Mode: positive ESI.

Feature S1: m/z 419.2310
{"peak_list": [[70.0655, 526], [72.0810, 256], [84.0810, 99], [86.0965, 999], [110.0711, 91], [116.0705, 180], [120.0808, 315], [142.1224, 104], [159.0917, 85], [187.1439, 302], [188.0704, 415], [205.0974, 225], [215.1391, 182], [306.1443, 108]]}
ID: Likely formula C21H30N4O5 ([M+H]+, ion C21H31N4O5+). Confidence 0.86. Elutes at 2.5 min.
Possible structures for C21H30N4O5 [M+H]+ (probability): CCC(C)C(N)C(=O)NC(C(=O)NC(Cc1c[nH]c2ccccc12)C(=O)O)C(C)O: 0.19; none of these: 0.81
Annotated peaks: m/z 70.0655 C4H8N+; m/z 72.0810 C4H10N+; m/z 84.0810 C5H10N+; m/z 86.0965 C5H12N+; m/z 110.0711 C5H8N3+; m/z 116.0705 C5H10NO2+; m/z 142.1224 C8H16NO+; m/z 159.0917 C10H11N2+; m/z 187.1439 C9H19N2O2+; m/z 188.0704 C11H10NO2+; m/z 205.0974 C11H13N2O2+; m/z 215.1391 C10H19N2O3+; m/z 306.1443 C15H20N3O4+

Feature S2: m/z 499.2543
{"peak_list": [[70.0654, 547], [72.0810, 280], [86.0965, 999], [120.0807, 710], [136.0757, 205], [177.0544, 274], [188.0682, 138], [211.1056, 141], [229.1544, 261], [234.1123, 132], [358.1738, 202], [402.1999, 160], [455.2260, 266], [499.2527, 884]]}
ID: Likely formula C24H36N4O6 ([M+Na]+, ion C24H36N4NaO6+). A better scan would help confirm this. Confidence 0.81. Elutes at 2.6 min.
Possible structures for C24H36N4O6 [M+Na]+ (probability): CCC(C)C(N)C(=O)NC(C(=O)NC(Cc1ccccc1)C(=O)N1CCCC1C(=O)O)C(C)O (in silico): 0.08; CCC(C)C(NC(=O)C(N)C(C)O)C(=O)NC(Cc1ccccc1)C(=O)N1CCCC1C(=O)O (in silico): 0.03; none of these: 0.89
Annotated peaks: m/z 70.0654 C4H8N+; m/z 72.0810 C4H10N+; m/z 86.0965 C5H12N+; m/z 136.0757 C8H10NO+; m/z 177.0544 C10H9O3+; m/z 188.0682 C9H11NNaO2+; m/z 211.1056 C8H16N2NaO3+; m/z 229.1544 C11H21N2O3+; m/z 234.1123 C13H16NO3+; m/z 358.1738 C17H25N3NaO4+; m/z 499.2527 C24H36N4NaO6+ (precursor)

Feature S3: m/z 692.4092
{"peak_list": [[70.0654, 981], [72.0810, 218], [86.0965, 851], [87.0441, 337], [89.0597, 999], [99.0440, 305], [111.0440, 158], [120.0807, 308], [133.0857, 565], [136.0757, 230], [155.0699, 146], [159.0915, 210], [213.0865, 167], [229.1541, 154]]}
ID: Tentative composition C30H62NO16+. A better scan would help confirm this. Confidence 0.84. Elutes at 2.6 min.
Annotated peaks: m/z 87.0441 C4H7O2+; m/z 89.0597 C4H9O2+; m/z 99.0440 C5H7O2+; m/z 111.0440 C6H7O2+; m/z 133.0857 C6H13O3+; m/z 155.0699 C8H11O3+

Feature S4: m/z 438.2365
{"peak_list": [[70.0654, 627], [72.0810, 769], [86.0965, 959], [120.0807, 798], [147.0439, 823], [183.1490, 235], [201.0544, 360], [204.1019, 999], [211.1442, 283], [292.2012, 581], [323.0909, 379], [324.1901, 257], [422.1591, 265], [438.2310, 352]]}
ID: [M+H]+ of C25H31N3O4; best candidate, uncertain: Dicoumaroyl Spermidine, O=C(C=Cc1ccc(O)cc1)NCCCCNCCCNC(=O)C=Cc1ccc(O)cc1. Confidence 0.63. Elutes at 2.5 min.
Possible structures for C25H31N3O4 [M+H]+ (probability): Dicoumaroyl Spermidine, O=C(C=Cc1ccc(O)cc1)NCCCCNCCCNC(=O)C=Cc1ccc(O)cc1: 0.63; O=C1CC(c2ccc(O)cc2)NCCCN(C(=O)C=Cc2ccc(O)cc2)CCCCN1: 0.05; NCCCNCCCCN(C(=O)C=Cc1ccc(O)cc1)C(=O)C=Cc1ccc(O)cc1: 0.03; none of these: 0.29
Annotated peaks: m/z 70.0654 C4H8N+; m/z 72.0810 C4H10N+; m/z 86.0965 C5H12N+; m/z 147.0439 C9H7O2+; m/z 183.1490 C10H19N2O+; m/z 201.0544 C12H9O3+; m/z 204.1019 C12H14NO2+; m/z 211.1442 C11H19N2O2+; m/z 292.2012 C16H26N3O2+; m/z 324.1901 C16H26N3O4+

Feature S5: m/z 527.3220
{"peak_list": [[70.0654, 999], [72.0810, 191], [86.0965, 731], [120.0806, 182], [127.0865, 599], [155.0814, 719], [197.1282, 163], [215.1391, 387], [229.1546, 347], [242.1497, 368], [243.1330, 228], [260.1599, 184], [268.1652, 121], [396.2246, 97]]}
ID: Likely formula C24H42N6O7 ([M+H]+, ion C24H43N6O7+). Likely class: Polypeptides. Confidence 0.86. Elutes at 2.5 min.
Annotated peaks: m/z 70.0654 C4H8N+; m/z 72.0810 C4H10N+; m/z 86.0965 C5H12N+; m/z 127.0865 C6H11N2O+; m/z 155.0814 C7H11N2O2+; m/z 197.1282 C10H17N2O2+; m/z 215.1391 C10H19N2O3+; m/z 229.1546 C11H21N2O3+; m/z 242.1497 C11H20N3O3+; m/z 243.1330 C11H19N2O4+; m/z 260.1599 C11H22N3O4+; m/z 268.1652 C13H22N3O3+; m/z 396.2246 C18H30N5O5+

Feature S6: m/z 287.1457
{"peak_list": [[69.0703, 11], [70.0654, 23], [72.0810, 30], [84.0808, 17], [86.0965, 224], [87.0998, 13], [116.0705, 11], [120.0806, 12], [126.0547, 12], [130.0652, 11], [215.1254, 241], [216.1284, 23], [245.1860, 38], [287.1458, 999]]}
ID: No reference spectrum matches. No confident formula. By mass alone: 86.0965 C5H12N+, 84.0808 C5H10N+, 72.0810 C4H10N+, 70.0654 C4H8N+. Commonly read as 86.0965 (leucine or isoleucine immonium), though other structures fit. Elutes at 2.5 min.

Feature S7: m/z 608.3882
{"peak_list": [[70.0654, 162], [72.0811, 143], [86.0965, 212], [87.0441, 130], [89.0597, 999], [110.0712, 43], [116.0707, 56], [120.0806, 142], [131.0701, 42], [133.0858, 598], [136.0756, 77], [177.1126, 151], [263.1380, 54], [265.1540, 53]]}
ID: Tentative composition C26H58NO14+. Confidence 0.78. Elutes at 2.5 min.
Annotated peaks: m/z 87.0441 C4H7O2+; m/z 89.0597 C4H9O2+; m/z 131.0701 C6H11O3+; m/z 133.0858 C6H13O3+; m/z 177.1126 C8H17O4+

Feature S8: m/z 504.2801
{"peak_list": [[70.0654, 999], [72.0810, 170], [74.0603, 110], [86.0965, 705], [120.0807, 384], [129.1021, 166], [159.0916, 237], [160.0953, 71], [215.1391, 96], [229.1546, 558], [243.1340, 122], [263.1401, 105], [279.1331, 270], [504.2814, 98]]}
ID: Tentative composition C25H38N5O6+. Confidence 0.69. Elutes at 2.5 min.
Annotated peaks: m/z 70.0654 C4H8N+; m/z 72.0810 C4H10N+; m/z 74.0603 C3H8NO+; m/z 86.0965 C5H12N+; m/z 129.1021 C6H13N2O+; m/z 159.0916 C10H11N2+; m/z 215.1391 C10H19N2O3+; m/z 229.1546 C11H21N2O3+; m/z 243.1340 C11H19N2O4+; m/z 263.1401 C14H19N2O3+; m/z 279.1331 C14H19N2O4+; m/z 504.2814 C25H38N5O6+ (precursor)

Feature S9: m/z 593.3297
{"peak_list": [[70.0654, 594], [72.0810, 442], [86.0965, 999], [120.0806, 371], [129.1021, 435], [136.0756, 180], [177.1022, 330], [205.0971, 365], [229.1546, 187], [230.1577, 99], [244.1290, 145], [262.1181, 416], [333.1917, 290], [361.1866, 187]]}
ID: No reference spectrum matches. No confident formula. By mass alone: 86.0965 C5H12N+, 72.0810 C4H10N+, 70.0654 C4H8N+. Commonly read as 86.0965 (leucine or isoleucine immonium), 70.0654 (proline immonium), though other structures fit. Elutes at 2.6 min.

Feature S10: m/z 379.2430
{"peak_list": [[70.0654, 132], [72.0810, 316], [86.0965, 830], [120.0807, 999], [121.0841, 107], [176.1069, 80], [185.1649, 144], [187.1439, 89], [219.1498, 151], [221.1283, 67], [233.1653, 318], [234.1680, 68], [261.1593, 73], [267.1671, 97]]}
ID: Tentative composition C20H32N3O4+. What was isolated is the M+1 isotope of that ion. Confidence 0.60. Elutes at 2.6 min.

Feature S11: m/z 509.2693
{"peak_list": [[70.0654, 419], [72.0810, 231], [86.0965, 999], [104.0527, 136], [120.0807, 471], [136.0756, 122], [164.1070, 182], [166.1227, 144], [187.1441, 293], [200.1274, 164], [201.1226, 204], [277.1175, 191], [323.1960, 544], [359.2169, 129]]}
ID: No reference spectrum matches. No confident formula. By mass alone: 164.1070 C10H14NO+, 86.0965 C5H12N+, 72.0810 C4H10N+, 70.0654 C4H8N+. Commonly read as 86.0965 (leucine or isoleucine immonium), 70.0654 (proline immonium), though other structures fit. Elutes at 2.5 min.

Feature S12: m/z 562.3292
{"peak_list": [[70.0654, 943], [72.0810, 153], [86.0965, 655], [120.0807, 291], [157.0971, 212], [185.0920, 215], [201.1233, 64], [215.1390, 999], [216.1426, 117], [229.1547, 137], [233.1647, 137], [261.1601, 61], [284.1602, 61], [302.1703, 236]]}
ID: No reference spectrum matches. Ranked ion formulas (unconfirmed): C30H48N3O5S+ (score 0.11, explains 100%). By mass alone: 157.0971 C7H13N2O2+, 86.0965 C5H12N+, 72.0810 C4H10N+, 70.0654 C4H8N+. Commonly read as 86.0965 (leucine or isoleucine immonium), 70.0654 (proline immonium), though other structures fit. Elutes at 2.6 min.

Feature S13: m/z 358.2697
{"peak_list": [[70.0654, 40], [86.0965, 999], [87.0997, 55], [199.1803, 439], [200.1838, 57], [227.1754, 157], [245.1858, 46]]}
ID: Likely formula C18H35N3O4 ([M+H]+, ion C18H36N3O4+). Confidence 0.99. Elutes at 2.5 min.
Possible structures for C18H35N3O4 [M+H]+ (probability): Leu-leu-leu, CC(C)CC(N)C(=O)NC(CC(C)C)C(=O)NC(CC(C)C)C(=O)O: 0.15; Ile-Ile-Ile, CCC(C)C(N)C(=O)NC(C(=O)NC(C(=O)O)C(C)CC)C(C)CC: 0.04; none of these: 0.81
Annotated peaks: m/z 70.0654 C4H8N+; m/z 86.0965 C5H12N+; m/z 199.1803 C11H23N2O+; m/z 227.1754 C12H23N2O2+; m/z 245.1858 C12H25N2O3+

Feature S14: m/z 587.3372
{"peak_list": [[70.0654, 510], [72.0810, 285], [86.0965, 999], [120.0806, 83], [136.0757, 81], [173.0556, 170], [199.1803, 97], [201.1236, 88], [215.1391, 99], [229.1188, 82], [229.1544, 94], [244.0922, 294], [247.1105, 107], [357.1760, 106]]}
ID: Likely formula C26H46N6O9 ([M+H]+, ion C26H47N6O9+). Confidence 0.71. Elutes at 2.5 min.
Annotated peaks: m/z 70.0654 C4H8N+; m/z 72.0810 C4H10N+; m/z 86.0965 C5H12N+; m/z 136.0757 C8H10NO+; m/z 173.0556 C6H9N2O4+; m/z 199.1803 C11H23N2O+; m/z 201.1236 C9H17N2O3+; m/z 215.1391 C10H19N2O3+; m/z 229.1544 C11H21N2O3+; m/z 244.0922 C9H14N3O5+; m/z 357.1760 C15H25N4O6+

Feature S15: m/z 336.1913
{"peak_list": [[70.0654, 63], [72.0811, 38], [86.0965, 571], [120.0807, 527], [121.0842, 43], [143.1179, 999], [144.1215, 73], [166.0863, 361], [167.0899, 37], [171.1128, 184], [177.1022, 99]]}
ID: [M+H]+ of C17H25N3O4; a weak lead is Gly-Leu-Phe, CC(C)CC(NC(=O)CN)C(=O)NC(Cc1ccccc1)C(=O)O or something close to it. Confidence 0.52. Elutes at 2.5 min.
Possible structures for C17H25N3O4 [M+H]+ (probability): Gly-Leu-Phe, CC(C)CC(NC(=O)CN)C(=O)NC(Cc1ccccc1)C(=O)O: 0.29; Gly-Phe-Leu, CC(C)CC(NC(=O)C(Cc1ccccc1)NC(=O)CN)C(=O)O: 0.05; Gly-Phe-Ile, CCC(C)C(NC(=O)C(Cc1ccccc1)NC(=O)CN)C(=O)O: 0.05; Gly-Ile-Phe, CCC(C)C(NC(=O)CN)C(=O)NC(Cc1ccccc1)C(=O)O: 0.05; none of these: 0.56
Annotated peaks: m/z 70.0654 C4H8N+; m/z 86.0965 C5H12N+; m/z 143.1179 C7H15N2O+; m/z 166.0863 C9H12NO2+; m/z 171.1128 C8H15N2O2+; m/z 177.1022 C10H13N2O+

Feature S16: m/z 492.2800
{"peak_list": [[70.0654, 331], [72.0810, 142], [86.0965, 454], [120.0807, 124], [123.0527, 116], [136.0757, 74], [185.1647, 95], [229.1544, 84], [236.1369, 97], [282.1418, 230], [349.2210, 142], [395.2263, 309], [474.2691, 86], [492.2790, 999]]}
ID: Likely formula C22H39N5O6 ([M+Na]+, ion C22H39N5NaO6+). Another ion of the same compound would help confirm this. Confidence 0.88. Elutes at 2.5 min.
Annotated peaks: m/z 70.0654 C4H8N+; m/z 72.0810 C4H10N+; m/z 86.0965 C5H12N+; m/z 123.0527 C4H8N2NaO+; m/z 136.0757 C8H10NO+; m/z 185.1647 C10H21N2O+; m/z 229.1544 C11H21N2O3+; m/z 236.1369 C10H19N3NaO2+; m/z 349.2210 C16H30N4NaO3+; m/z 395.2263 C17H32N4NaO5+ loss of C5H7NO; m/z 474.2691 C22H37N5NaO5+ loss of H2O; m/z 492.2790 C22H39N5NaO6+ (precursor)

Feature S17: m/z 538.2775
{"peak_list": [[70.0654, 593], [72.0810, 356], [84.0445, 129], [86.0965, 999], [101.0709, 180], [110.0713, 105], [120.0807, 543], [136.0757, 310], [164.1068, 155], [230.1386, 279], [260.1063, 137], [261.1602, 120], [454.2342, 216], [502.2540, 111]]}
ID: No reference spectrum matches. No confident formula. By mass alone: 136.0757 C8H10NO+, 101.0709 C4H9N2O+, 86.0965 C5H12N+, 84.0445 C4H6NO+, 72.0810 C4H10N+, 70.0654 C4H8N+. Commonly read as 136.0757 (tyrosine immonium), 86.0965 (leucine or isoleucine immonium), 70.0654 (proline immonium), though other structures fit. Elutes at 2.5 min.

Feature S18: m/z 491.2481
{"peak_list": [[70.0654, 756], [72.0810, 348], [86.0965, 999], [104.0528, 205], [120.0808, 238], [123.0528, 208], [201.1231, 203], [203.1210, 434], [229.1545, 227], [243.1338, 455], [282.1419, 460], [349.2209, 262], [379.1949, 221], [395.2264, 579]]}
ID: Likely formula C24H34N4O7 ([M+H]+, ion C24H35N4O7+). A better scan would help confirm this. Confidence 0.76. Elutes at 2.4 min.
Annotated peaks: m/z 70.0654 C4H8N+; m/z 72.0810 C4H10N+; m/z 86.0965 C5H12N+; m/z 201.1231 C9H17N2O3+; m/z 229.1545 C11H21N2O3+; m/z 243.1338 C11H19N2O4+; m/z 395.2264 C19H31N4O5+ loss of C5H4O2

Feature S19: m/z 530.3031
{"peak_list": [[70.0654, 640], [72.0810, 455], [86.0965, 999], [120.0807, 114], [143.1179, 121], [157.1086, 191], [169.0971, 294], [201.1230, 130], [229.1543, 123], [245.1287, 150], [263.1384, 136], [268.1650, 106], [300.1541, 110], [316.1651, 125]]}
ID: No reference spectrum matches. No confident formula. By mass alone: 86.0965 C5H12N+, 72.0810 C4H10N+, 70.0654 C4H8N+. Commonly read as 86.0965 (leucine or isoleucine immonium), 70.0654 (proline immonium), though other structures fit. Elutes at 2.6 min.

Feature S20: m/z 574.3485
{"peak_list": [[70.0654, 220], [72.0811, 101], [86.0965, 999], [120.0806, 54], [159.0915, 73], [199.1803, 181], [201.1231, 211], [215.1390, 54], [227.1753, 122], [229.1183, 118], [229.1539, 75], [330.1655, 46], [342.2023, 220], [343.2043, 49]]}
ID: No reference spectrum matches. Ranked ion formulas (unconfirmed): C31H48N3O7+ (score 0.16, explains 93%). By mass alone: 159.0915 C10H11N2+, 86.0965 C5H12N+, 72.0811 C4H10N+, 70.0654 C4H8N+. Commonly read as 86.0965 (leucine or isoleucine immonium), 70.0654 (proline immonium), though other structures fit. Elutes at 2.6 min.

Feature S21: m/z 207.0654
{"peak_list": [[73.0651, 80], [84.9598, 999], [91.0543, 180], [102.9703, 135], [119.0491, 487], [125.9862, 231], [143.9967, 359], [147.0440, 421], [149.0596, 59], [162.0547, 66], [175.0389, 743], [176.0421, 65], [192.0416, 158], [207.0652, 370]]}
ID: [M+H-H2O]+ of C11H12O5; best candidate, uncertain: Sinapic acid, COc1cc(C=CC(=O)O)cc(OC)c1O. Confidence 0.66. Elutes at 2.5 min.
Possible structures for C11H12O5 [M+H-H2O]+ (probability): Sinapic acid, COc1cc(C=CC(=O)O)cc(OC)c1O: 0.66; none of these: 0.34
Annotated peaks: m/z 91.0543 C7H7+; m/z 119.0491 C8H7O+ loss of C3H4O3; m/z 147.0440 C9H7O2+ loss of C2H4O2; m/z 149.0596 C9H9O2+ loss of C2H2O2; m/z 175.0389 C10H7O3+ loss of CH4O; m/z 192.0416 C10H8O4+•; m/z 207.0652 C11H11O4+ (precursor)

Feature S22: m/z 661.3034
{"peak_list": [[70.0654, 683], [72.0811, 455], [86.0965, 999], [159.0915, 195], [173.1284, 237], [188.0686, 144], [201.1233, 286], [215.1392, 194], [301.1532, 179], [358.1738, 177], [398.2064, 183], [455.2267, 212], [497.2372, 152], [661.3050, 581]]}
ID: Likely formula C30H46N4O11 ([M+Na]+, ion C30H46N4NaO11+). A better scan would help confirm this. Confidence 0.85. Elutes at 2.5 min.
Possible structures for C30H46N4O11 [M+Na]+ (probability): CC(C)CC(NC(=O)C(NCC(=O)C(O)C(O)C(O)CO)C(C)O)C(=O)NC(Cc1ccccc1)C(=O)N1CCCC1C(=O)O (in silico): 0.08; CC(C)CC(NC(=O)C1CCCN1C(=O)C(NCC(=O)C(O)C(O)C(O)CO)C(C)O)C(=O)NC(Cc1ccccc1)C(=O)O (in silico): 0.06; none of these: 0.86
Annotated peaks: m/z 70.0654 C4H8N+; m/z 72.0811 C4H10N+; m/z 86.0965 C5H12N+; m/z 159.0915 C10H11N2+; m/z 173.1284 C8H17N2O2+; m/z 188.0686 C9H11NNaO2+; m/z 201.1233 C9H17N2O3+; m/z 215.1392 C10H19N2O3+; m/z 358.1738 C17H25N3NaO4+; m/z 661.3050 C30H46N4NaO11+ (precursor)

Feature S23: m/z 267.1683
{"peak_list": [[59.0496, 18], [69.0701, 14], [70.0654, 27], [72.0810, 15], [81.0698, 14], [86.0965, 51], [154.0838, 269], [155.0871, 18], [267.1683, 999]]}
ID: [M+Na]+ of C12H24N2O3; a weak lead is Leucylleucine, CC(C)CC(N)C(=O)NC(CC(C)C)C(=O)O or something close to it. Another ion of the same compound would help confirm this. Confidence 0.56. Elutes at 2.6 min.
Annotated peaks: m/z 59.0496 C3H7O+; m/z 69.0701 C5H9+; m/z 70.0654 C4H8N+; m/z 72.0810 C4H10N+; m/z 81.0698 C6H9+; m/z 86.0965 C5H12N+; m/z 154.0838 C6H13NNaO2+; m/z 267.1683 C12H24N2NaO3+ (precursor)

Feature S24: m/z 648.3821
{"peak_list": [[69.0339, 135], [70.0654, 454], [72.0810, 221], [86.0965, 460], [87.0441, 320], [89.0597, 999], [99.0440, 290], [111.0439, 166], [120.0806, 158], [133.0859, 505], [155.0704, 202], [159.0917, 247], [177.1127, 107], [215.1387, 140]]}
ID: Tentative composition C28H58NO15+. Confidence 0.88. Elutes at 2.5 min.
Annotated peaks: m/z 69.0339 C4H5O+; m/z 87.0441 C4H7O2+; m/z 89.0597 C4H9O2+; m/z 99.0440 C5H7O2+; m/z 111.0439 C6H7O2+; m/z 133.0859 C6H13O3+; m/z 155.0704 C8H11O3+; m/z 177.1127 C8H17O4+

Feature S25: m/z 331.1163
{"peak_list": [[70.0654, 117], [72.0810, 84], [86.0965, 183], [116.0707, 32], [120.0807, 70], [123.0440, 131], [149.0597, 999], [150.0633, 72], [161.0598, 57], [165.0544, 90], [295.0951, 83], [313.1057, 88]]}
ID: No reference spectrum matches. No confident formula. By mass alone: 86.0965 C5H12N+, 72.0810 C4H10N+, 70.0654 C4H8N+. Commonly read as 86.0965 (leucine or isoleucine immonium), though other structures fit. Elutes at 2.5 min.

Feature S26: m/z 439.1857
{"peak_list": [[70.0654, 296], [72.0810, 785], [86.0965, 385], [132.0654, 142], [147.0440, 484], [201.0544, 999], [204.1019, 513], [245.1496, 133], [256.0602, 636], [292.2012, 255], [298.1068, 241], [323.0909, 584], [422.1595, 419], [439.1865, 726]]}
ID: Likely formula C24H26N2O6 ([M+H]+, ion C24H27N2O6+). Confidence 0.84. Elutes at 2.5 min.
Annotated peaks: m/z 70.0654 C4H8N+; m/z 72.0810 C4H10N+; m/z 86.0965 C5H12N+; m/z 132.0654 C5H10NO3+; m/z 147.0440 C9H7O2+; m/z 201.0544 C12H9O3+; m/z 204.1019 C12H14NO2+; m/z 256.0602 C14H10NO4+; m/z 298.1068 C17H16NO4+; m/z 323.0909 C19H15O5+; m/z 422.1595 C24H24NO6+ loss of NH3; m/z 439.1865 C24H27N2O6+ (precursor)

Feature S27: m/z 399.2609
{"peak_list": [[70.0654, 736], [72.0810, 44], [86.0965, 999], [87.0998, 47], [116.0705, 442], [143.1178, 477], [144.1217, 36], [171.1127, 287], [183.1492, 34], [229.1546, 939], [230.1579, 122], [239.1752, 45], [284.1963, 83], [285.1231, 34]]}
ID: [M+H]+ of C19H34N4O5; a weak lead is Ile-Gly-Leu-Pro, CCC(C)C(N)C(=O)NCC(=O)NC(CC(C)C)C(=O)N1CCCC1C(=O)O or something close to it. Confidence 0.52. Elutes at 2.5 min.
Annotated peaks: m/z 70.0654 C4H8N+; m/z 72.0810 C4H10N+; m/z 86.0965 C5H12N+; m/z 116.0705 C5H10NO2+; m/z 143.1178 C7H15N2O+; m/z 171.1127 C8H15N2O2+; m/z 229.1546 C11H21N2O3+; m/z 239.1752 C13H23N2O2+; m/z 284.1963 C14H26N3O3+

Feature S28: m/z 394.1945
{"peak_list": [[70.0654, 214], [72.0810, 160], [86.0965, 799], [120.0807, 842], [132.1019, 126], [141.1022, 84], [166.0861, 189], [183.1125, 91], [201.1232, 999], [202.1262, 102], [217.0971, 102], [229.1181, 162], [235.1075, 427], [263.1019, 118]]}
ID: Likely formula C19H27N3O6 ([M+H]+, ion C19H28N3O6+). Likely class: Polypeptides. Confidence 1.00. Elutes at 2.6 min.
Possible structures for C19H27N3O6 [M+H]+ (probability): Asp-Phe-Ile, CCC(C)C(NC(=O)C(Cc1ccccc1)NC(=O)C(N)CC(=O)O)C(=O)O: 0.17; Asp-Ile-Phe, CCC(C)C(NC(=O)C(N)CC(=O)O)C(=O)NC(Cc1ccccc1)C(=O)O: 0.04; none of these: 0.79
Annotated peaks: m/z 70.0654 C4H8N+; m/z 72.0810 C4H10N+; m/z 86.0965 C5H12N+; m/z 132.1019 C6H14NO2+; m/z 141.1022 C7H13N2O+; m/z 166.0861 C9H12NO2+; m/z 183.1125 C9H15N2O2+; m/z 201.1232 C9H17N2O3+; m/z 217.0971 C12H13N2O2+; m/z 229.1181 C10H17N2O4+; m/z 235.1075 C12H15N2O3+; m/z 263.1019 C13H15N2O4+

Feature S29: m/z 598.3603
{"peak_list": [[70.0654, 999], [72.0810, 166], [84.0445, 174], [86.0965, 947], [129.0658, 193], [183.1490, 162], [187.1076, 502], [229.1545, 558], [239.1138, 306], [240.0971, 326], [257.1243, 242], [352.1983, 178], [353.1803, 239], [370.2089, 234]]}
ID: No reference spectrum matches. No confident formula. By mass alone: 129.0658 C5H9N2O2+, 86.0965 C5H12N+, 84.0445 C4H6NO+, 72.0810 C4H10N+, 70.0654 C4H8N+. Commonly read as 86.0965 (leucine or isoleucine immonium), 84.0445 (glutamate or glutamine fragment), 70.0654 (proline immonium), though other structures fit. Elutes at 2.5 min.

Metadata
Source: Mus musculus
Mass spectrometer: Q Exactive
Preparation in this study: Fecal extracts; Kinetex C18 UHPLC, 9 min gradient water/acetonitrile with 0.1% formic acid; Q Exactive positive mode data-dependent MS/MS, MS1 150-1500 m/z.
Sample: method: C18 UHPLC, Q Exactive, positive mode; strain: C57BL/6N; material: feces
Project: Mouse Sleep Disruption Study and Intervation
Tags: Sleep Disruption
